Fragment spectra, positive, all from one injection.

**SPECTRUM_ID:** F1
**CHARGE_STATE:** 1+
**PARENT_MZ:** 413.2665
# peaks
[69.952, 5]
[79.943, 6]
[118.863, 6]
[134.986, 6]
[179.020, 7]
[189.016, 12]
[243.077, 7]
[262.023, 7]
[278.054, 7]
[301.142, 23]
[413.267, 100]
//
[M+Na]+ of C24H38O4; a weak lead is Dioctyl Phthalate, CCCCCCCCOC(=O)c1ccccc1C(=O)OCCCCCCCC or something close to it.

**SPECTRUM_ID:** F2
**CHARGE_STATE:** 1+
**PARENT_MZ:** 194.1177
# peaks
[58.066, 14] [C3H8N+]
[70.997, 1]
[74.967, 1]
[83.872, 1]
[84.960, 30]
[99.057, 1]
[101.033, 1]
[102.971, 6]
[107.050, 2] [C7H7O+ loss of C4H9NO]
[120.981, 2]
[126.137, 1]
[134.124, 1]
[135.044, 47] [C8H7O2+ loss of C3H9N]
[164.799, 1]
[180.985, 2]
[184.979, 2]
[188.925, 1]
[194.118, 100] [C11H16NO2+ (precursor)]
//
[M]+ of C11H16NO2; best candidate, uncertain: (4-carboxyphenyl)methyl-trimethylazanium, C[N+](C)(C)Cc1ccc(C(=O)O)cc1.
Possible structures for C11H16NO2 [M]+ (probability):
- 0.52 (4-carboxyphenyl)methyl-trimethylazanium, C[N+](C)(C)Cc1ccc(C(=O)O)cc1
- 0.05 (3-carboxyphenyl)methyl-trimethylazanium, C[N+](C)(C)Cc1cccc(C(=O)O)c1
- 0.43 none of these

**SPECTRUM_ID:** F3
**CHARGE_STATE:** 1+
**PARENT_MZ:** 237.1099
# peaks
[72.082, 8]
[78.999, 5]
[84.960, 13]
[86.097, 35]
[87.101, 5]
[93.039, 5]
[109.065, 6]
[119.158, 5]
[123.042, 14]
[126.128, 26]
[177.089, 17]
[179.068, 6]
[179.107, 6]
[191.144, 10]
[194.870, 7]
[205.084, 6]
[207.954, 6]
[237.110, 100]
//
Neutral losses: CH4O to 205.084, C2H4O2 to 177.089. Small ions: 109.065 C7H9O+, 72.082 C4H10N+.

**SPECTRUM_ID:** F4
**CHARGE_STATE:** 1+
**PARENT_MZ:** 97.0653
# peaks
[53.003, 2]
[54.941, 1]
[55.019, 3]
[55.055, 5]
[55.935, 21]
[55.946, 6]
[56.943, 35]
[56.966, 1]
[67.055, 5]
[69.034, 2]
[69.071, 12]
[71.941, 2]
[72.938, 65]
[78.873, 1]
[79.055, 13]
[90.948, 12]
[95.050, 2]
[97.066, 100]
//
Best ion formula, uncertain: C6H9O+. This spectrum alone may not be enough to confirm it. Much of the strong signal is not assigned to this ion.

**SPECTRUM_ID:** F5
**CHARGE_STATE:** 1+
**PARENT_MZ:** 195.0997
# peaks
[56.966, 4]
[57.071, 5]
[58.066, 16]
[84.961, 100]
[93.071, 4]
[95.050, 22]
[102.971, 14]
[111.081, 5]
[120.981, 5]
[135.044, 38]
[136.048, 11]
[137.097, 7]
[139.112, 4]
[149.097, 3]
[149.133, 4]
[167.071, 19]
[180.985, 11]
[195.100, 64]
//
Small ions: 111.081 C7H11O+.

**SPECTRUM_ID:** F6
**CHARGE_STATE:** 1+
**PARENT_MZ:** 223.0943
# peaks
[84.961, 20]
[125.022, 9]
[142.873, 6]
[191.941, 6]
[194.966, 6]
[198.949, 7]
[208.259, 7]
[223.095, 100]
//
Best ion formula, uncertain: C10H16NaO4+.

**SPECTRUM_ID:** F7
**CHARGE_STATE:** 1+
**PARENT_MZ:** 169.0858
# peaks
[56.966, 16]
[80.946, 6]
[81.069, 5]
[81.071, 36] [C6H9+ loss of C3H4O3]
[84.961, 21]
[95.086, 5] [C7H11+ loss of C2H2O3]
[109.065, 100] [C7H9O+ loss of C2H4O2]
[111.045, 20] [C6H7O2+ loss of C3H6O]
[116.967, 11]
[123.081, 51] [C8H11O+ loss of CH2O2]
[127.076, 10] [C7H11O2+ loss of C2H2O]
[130.982, 8]
[141.091, 9] [C8H13O2+ loss of CO]
[144.998, 10]
[151.076, 5] [C9H11O2+ loss of H2O]
[154.942, 7]
[159.014, 7]
[169.086, 28] [C9H13O3+ (precursor)]
//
C9H13O3+; most likely C9H12O3 as [M+H]+. No structure assigned.
Possible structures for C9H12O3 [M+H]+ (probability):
- 0.18 3-methyl-2-(3-oxobutyl)-2H-furan-5-one, CC(=O)CCC1OC(=O)C=C1C
- 0.14 3,5-dimethyl-5-(2-oxopropyl)furan-2-one, CC(=O)CC1(C)C=C(C)C(=O)O1
- 0.07 CC(=O)CCC1=C(C)COC1=O (in silico)
- 0.03 CC(=O)CC1OC(=O)C(C)=C1C (in silico)
- 0.58 none of these

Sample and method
Instrument: Q Exactive
Material: chemical standards for GNPS library
Run type: standard
Project: MSMS-Chooser - GNPS00007
Keywords: GNPS, MSMS-Chooser, Chemical Standards
MassIVE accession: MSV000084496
